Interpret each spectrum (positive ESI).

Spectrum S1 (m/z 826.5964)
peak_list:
  826.5887: 99.3  # C46H85NO9P+ precursor
  808.5848: 86.8  # C46H83NO8P+ (loss of H2O)
  798.5634: 96.8  # C44H81NO9P+ (loss of C2H4)
  780.5468: 100.0
  767.4626: 44.7
  739.4809: 3.3
  643.4693: 35.5  # C36H68O7P+
  621.4791: 3.5
  391.2828: 6.2  # C24H39O4+
  184.0732: 42.5  # C5H15NO4P+
Identity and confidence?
Tentative composition C46H85NO9P+. Estimated probability 0.79. RT 334 s.

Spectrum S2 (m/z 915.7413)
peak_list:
  915.7421: 18.4  # C58H100NaO6+ precursor
  890.5803: 10.9
  873.5515: 12.2
  826.5817: 2.8
  826.5334: 6.2
  808.5810: 2.1
  613.5179: 100.0
  469.3654: 96.4
  413.2653: 5.2  # C24H38NaO4+
  327.2892: 7.3  # C20H39O3+
What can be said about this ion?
Composition C58H100NaO6+; not identified further. This scan alone may not settle the call. Estimated probability 0.92. RT 334 s.

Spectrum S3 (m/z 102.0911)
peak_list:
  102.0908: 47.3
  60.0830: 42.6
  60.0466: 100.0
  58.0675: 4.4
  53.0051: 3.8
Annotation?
Tentative composition C5H12NO+. RT 335 s.

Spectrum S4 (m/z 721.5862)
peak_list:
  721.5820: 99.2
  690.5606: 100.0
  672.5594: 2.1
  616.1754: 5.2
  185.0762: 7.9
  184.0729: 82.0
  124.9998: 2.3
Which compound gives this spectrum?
Tentative composition C39H82N2O7P+. This scan alone may not settle the call. RT 335 s.

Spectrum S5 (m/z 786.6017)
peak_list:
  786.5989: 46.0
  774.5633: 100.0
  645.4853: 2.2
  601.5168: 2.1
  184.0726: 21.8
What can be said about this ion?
Tentative composition C44H85NO8P+. Much of the strong signal is not assigned to this ion. RT 336 s.

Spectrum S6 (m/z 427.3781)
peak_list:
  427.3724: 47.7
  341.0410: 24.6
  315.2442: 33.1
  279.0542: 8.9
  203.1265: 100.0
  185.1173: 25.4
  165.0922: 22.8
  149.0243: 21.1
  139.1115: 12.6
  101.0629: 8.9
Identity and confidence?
Composition C26H51O4+; not identified further. This scan alone may not settle the call. RT 338 s.

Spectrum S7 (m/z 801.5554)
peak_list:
  801.5497: 79.2  # C48H73N4O6+ precursor
  798.9792: 2.1
  784.5253: 32.1  # C48H70N3O6+ (loss of NH3)
  728.4620: 5.8  # C44H62N3O6+ (loss of C4H11N)
  220.1427: 5.0
  219.9233: 2.1
  219.1749: 100.0  # C15H23O+
  203.1434: 5.2  # C14H19O+
What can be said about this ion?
[M+NH4]+ of C48H69N3O6; best candidate, uncertain: Irganox 3114, CC(C)(C)c1cc(Cn2c(=O)n(Cc3cc(C(C)(C)C)c(O)c(C(C)(C)C)c3)c(=O)n(Cc3cc(C(C)(C)C)c(O)c(C(C)(C)C)c3)c2=O)cc(C(C)(C)C)c1O. Estimated probability 0.66. RT 339 s.
Candidates for C48H69N3O6 [M+NH4]+, with the chance of each: Irganox 3114, CC(C)(C)c1cc(Cn2c(=O)n(Cc3cc(C(C)(C)C)c(O)c(C(C)(C)C)c3)c(=O)n(Cc3cc(C(C)(C)C)c(O)c(C(C)(C)C)c3)c2=O)cc(C(C)(C)C)c1O (0.66); other (0.34)

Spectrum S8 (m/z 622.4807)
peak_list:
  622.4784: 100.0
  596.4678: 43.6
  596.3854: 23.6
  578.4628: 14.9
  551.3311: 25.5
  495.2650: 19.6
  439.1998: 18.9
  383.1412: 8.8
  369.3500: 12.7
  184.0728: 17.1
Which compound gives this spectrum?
Likely the lipid PC O-25:0 (C33H68NO7P, [M+H]+). RT 340 s.

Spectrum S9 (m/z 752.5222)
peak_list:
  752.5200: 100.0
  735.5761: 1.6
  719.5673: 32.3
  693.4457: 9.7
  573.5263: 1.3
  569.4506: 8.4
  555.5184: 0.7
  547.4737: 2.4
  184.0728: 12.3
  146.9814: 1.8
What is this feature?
Tentative composition C40H76NNaO8P+. RT 341 s.

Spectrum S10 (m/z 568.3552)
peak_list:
  568.3534: 10.5  # C34H51NO4P+ precursor
  551.5043: 2.2
  551.3267: 100.0  # C34H48O4P+ (loss of NH3)
  495.2657: 42.3  # C30H40O4P+ (loss of C4H11N)
  439.2033: 62.5  # C26H32O4P+
  383.1406: 19.5  # C22H24O4P+
  327.0797: 12.1  # C18H16O4P+
Identity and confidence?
C34H51NO4P+; most likely C34H47O4P as [M+NH4]+. No structure assigned. Estimated probability 0.90. RT 343 s.
Candidates for C34H47O4P [M+NH4]+, with the chance of each: bis(2,4-ditert-butylphenyl) phenyl phosphate, CC(C)(C)c1ccc(OP(=O)(Oc2ccccc2)Oc2ccc(C(C)(C)C)cc2C(C)(C)C)c(C(C)(C)C)c1 (0.22); CC(C)(C)c1ccc(OP(=O)(Oc2ccc(C(C)(C)C)cc2)Oc2ccc(C(C)(C)C)cc2C(C)(C)C)cc1 (in silico) (0.12); other (0.66)

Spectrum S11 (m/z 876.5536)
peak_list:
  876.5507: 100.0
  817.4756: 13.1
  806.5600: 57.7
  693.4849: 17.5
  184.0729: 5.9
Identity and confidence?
Tentative composition C50H80NNaO8P+. RT 345 s.

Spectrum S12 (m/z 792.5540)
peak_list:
  792.5548: 100.0  # C45H79NO8P+ precursor
  778.5377: 1.2
  756.5523: 1.3
  627.5341: 34.9  # C41H71O4+
  341.3053: 3.5  # C21H41O3+
  184.0728: 22.4  # C5H15NO4P+
Identity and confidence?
Tentative composition C45H79NO8P+. Estimated probability 0.86. RT 353 s.

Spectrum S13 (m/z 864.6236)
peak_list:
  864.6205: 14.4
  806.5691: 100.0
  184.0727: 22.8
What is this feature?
Tentative composition C46H88NO13+. What was isolated is the M+2 isotope of that ion. RT 357 s.

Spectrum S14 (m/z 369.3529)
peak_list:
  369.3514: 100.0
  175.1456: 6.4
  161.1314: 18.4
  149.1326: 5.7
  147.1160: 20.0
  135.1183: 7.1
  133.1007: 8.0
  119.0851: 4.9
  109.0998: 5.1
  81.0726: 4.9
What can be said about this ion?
Composition C27H45+; not identified further. This scan alone may not settle the call. RT 365 s.

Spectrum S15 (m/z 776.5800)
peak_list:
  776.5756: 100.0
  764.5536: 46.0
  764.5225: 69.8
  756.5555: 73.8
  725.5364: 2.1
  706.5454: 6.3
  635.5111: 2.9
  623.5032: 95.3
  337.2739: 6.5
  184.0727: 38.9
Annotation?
Tentative composition C42H83NO9P+. This scan alone may not settle the call. RT 366 s.

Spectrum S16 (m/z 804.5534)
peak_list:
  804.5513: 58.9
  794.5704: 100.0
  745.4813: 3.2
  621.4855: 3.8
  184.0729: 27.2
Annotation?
Tentative composition C44H80NNaO8P+. Much of the strong signal is not assigned to this ion. RT 367 s.

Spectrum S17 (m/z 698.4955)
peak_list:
  698.5012: 37.3  # C42H68NO7+ precursor
  681.4707: 100.0  # C42H65O7+ (loss of NH3)
  663.4485: 3.2
  656.1674: 3.6
  547.3986: 5.1  # C33H55O6+
  413.3307: 3.2
  133.0646: 2.4
  129.0533: 2.7
  119.0845: 49.1
  117.0697: 3.0
Best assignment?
Tentative composition C42H68NO7+. Estimated probability 0.58. RT 368 s.
Candidates for C42H64O7 [M+NH4]+, with the chance of each: CCCCCCCCCCCCCCCCCC(=O)OCC(O)C1OC(c2ccc(C)c(C)c2)OC2COC(c3ccc(C)c(C)c3)OC21 (0.14); other (0.86)

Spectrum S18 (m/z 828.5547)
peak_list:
  828.5517: 100.0  # C46H80NNaO8P+ precursor
  825.8931: 0.6
  810.5849: 12.3
  807.5709: 1.2
  806.5682: 1.4
  769.4766: 15.6  # C43H71NaO8P+ (loss of C3H9N)
  645.4848: 14.1
  623.5021: 1.3
  185.0761: 0.5
  184.0725: 2.5
Best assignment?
C46H80NNaO8P+; most likely C46H80NO8P as [M+Na]+. No structure assigned. Estimated probability 0.88. RT 370 s.

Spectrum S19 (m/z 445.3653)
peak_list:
  445.3687: 100.0  # C29H49O3+ precursor
  427.3567: 10.9  # C29H47O2+ (loss of H2O)
  417.3866: 9.6
  417.3718: 31.1  # C28H49O2+ (loss of CO)
  403.3597: 30.5  # C27H47O2+ (loss of C2H2O)
  399.3650: 15.7
  385.3476: 26.0  # C27H45O+ (loss of C2H4O2)
  291.2291: 8.0
  151.0766: 9.5
  137.0588: 28.5  # C8H9O2+
Identity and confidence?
Composition C29H49O3+; not identified further. This scan alone may not settle the call. Estimated probability 0.95. RT 391 s.
Candidates for C29H48O3 [M+H]+, with the chance of each: CC(=O)Oc1cc(C)c2c(c1)CCC(C)(CCCC(C)CCCC(C)CCCC(C)C)O2 (0.08); CC(=CCC1=C(C)C(=O)C2(C)OC2(C)C1=O)CCCC(C)CCCC(C)CCCC(C)C (0.03); other (0.89)

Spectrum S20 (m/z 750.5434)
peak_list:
  750.5447: 100.0  # C43H77NO7P+ precursor
  744.5906: 86.7
  609.5245: 81.7  # C41H69O3+
  184.0732: 26.6  # C5H15NO4P+
Identity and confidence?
Tentative composition C43H77NO7P+. Estimated probability 0.84. RT 404 s.

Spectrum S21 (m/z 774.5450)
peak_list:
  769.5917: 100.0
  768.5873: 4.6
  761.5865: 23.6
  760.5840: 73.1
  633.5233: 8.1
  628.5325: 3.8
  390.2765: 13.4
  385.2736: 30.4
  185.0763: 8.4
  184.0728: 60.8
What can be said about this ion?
Composition C45H77NO7P+; not identified further. This scan alone may not settle the call. RT 405 s.

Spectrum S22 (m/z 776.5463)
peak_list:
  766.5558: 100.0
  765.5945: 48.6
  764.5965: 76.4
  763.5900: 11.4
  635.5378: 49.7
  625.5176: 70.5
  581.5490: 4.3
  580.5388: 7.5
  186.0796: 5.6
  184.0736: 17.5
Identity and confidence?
Tentative composition C41H79NO10P+. Much of the strong signal is not assigned to this ion. RT 407 s.

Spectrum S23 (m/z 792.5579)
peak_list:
  767.5657: 9.2
  651.5353: 100.0  # C43H71O4+
  626.5201: 5.6
  607.5681: 2.3
  184.0731: 55.2  # C5H15NO4P+
What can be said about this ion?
Tentative composition C45H79NO8P+. Estimated probability 0.80. RT 410 s.

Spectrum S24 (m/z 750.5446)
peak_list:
  750.5434: 33.8  # C43H77NO7P+ precursor
  744.5577: 19.7
  609.5242: 3.9
  603.5363: 100.0  # C39H71O4+
  387.2901: 14.4  # C25H39O3+
  364.2616: 5.8
  184.0733: 2.9
What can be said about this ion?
Tentative composition C43H77NO7P+. Estimated probability 0.83. RT 425 s.

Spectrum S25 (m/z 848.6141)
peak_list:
  848.6169: 100.0  # C49H87NO8P+ precursor
  837.6229: 1.1
  836.6144: 0.8
  820.6176: 11.2  # C48H87NO7P+ (loss of CO)
  812.6122: 1.0
  184.0730: 18.1  # C5H15NO4P+
Best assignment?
Tentative composition C49H87NO8P+. This scan alone may not settle the call. Estimated probability 0.83. RT 428 s.

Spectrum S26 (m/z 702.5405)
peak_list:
  702.5425: 100.0  # C39H77NO7P+ precursor
  561.5246: 18.2  # C37H69O3+
  535.5281: 49.5
  390.2762: 8.5  # C20H41NO4P+
  364.2626: 18.8
  339.2894: 43.6  # C21H39O3+
  313.2725: 14.3  # C19H37O3+
  311.2592: 4.3  # C19H35O3+
  265.2715: 18.2
  264.2685: 17.6  # C18H34N+
Annotation?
Composition C39H77NO7P+; not identified further. Estimated probability 0.94. RT 434 s.

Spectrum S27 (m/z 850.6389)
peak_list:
  850.6315: 100.0  # C49H89NO8P+ precursor
  790.5045: 1.3
  788.6150: 45.3
  763.6042: 2.8
  524.3697: 2.6  # C26H55NO7P+
  184.0730: 63.4  # C5H15NO4P+
  124.9998: 2.7  # C2H6O4P+
Which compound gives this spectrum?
C49H89NO8P+; most likely C49H88NO8P as [M+H]+. No structure assigned. Estimated probability 0.87. RT 441 s.

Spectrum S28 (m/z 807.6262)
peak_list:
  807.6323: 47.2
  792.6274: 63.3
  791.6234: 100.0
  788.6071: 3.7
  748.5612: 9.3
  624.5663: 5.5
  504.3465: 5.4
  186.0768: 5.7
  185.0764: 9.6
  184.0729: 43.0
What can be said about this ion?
Tentative composition C43H88N2O9P+. This scan alone may not settle the call. RT 446 s.

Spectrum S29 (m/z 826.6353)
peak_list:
  826.6335: 100.0  # C47H89NO8P+ precursor
  814.6341: 20.8
  767.5048: 1.7
  184.0734: 23.9  # C5H15NO4P+
Identity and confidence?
Tentative composition C47H89NO8P+. RT 451 s.

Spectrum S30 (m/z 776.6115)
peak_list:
  776.6184: 100.0  # C43H87NO8P+ precursor
  773.6523: 17.7
  632.5637: 0.6
  385.2749: 0.6
  185.0763: 0.7
  184.0732: 26.0  # C5H15NO4P+
What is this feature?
C43H87NO8P+; most likely C43H86NO8P as [M+H]+. No structure assigned. Estimated probability 0.73. RT 456 s.

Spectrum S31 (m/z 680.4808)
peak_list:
  680.4803: 8.2  # C42H67NO4P+ precursor
  663.4533: 100.0  # C42H64O4P+ (loss of NH3)
  607.3915: 30.5  # C38H56O4P+ (loss of C4H11N)
  551.3284: 21.8  # C34H48O4P+
  495.2658: 19.9  # C30H40O4P+
  439.2032: 4.4  # C26H32O4P+
Which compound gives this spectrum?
Likely Tris(2,4-di-tert-butylphenyl)phosphate, CC(C)(C)c1ccc(OP(=O)(Oc2ccc(C(C)(C)C)cc2C(C)(C)C)Oc2ccc(C(C)(C)C)cc2C(C)(C)C)c(C(C)(C)C)c1 (C42H63O4P, [M+NH4]+). Estimated probability 0.73. RT 460 s.
Candidates for C42H63O4P [M+NH4]+, with the chance of each: Tris(2,4-di-tert-butylphenyl)phosphate, CC(C)(C)c1ccc(OP(=O)(Oc2ccc(C(C)(C)C)cc2C(C)(C)C)Oc2ccc(C(C)(C)C)cc2C(C)(C)C)c(C(C)(C)C)c1 (0.73); tris(3,5-ditert-butylphenyl) phosphate, CC(C)(C)c1cc(OP(=O)(Oc2cc(C(C)(C)C)cc(C(C)(C)C)c2)Oc2cc(C(C)(C)C)cc(C(C)(C)C)c2)cc(C(C)(C)C)c1 (0.04); other (0.23)

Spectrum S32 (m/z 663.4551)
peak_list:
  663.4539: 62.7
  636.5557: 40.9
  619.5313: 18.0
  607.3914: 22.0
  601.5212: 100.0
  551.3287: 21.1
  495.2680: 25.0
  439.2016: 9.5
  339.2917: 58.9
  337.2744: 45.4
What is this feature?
C42H64O4P+; most likely C42H63O4P as [M+H]+. No structure assigned. RT 465 s.

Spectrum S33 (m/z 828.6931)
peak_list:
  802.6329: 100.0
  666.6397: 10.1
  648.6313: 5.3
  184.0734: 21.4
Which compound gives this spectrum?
Tentative composition C48H94NO9+. This scan alone may not settle the call. Much of the strong signal is not assigned to this ion. RT 467 s.

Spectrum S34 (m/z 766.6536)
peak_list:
  766.6536: 100.0  # C46H88NO7+ precursor
  756.5866: 25.7
  748.6132: 2.9
  615.5726: 3.2  # C41H75O3+
  604.6031: 2.0  # C40H78NO2+
  586.5917: 5.8  # C40H76NO+
  420.3250: 5.0  # C29H42NO+
  337.2733: 8.1  # C21H37O3+
  264.2687: 15.3  # C18H34N+
  184.0727: 1.9
What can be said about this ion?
Tentative composition C46H88NO7+. Estimated probability 0.74. RT 478 s.

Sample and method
Species: Mus musculus
Preparation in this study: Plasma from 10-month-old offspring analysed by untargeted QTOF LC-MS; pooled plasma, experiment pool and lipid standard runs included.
Material: plasma
Treatment: maternal Western high-fat diet, no BPA
Time: 10 months
Title: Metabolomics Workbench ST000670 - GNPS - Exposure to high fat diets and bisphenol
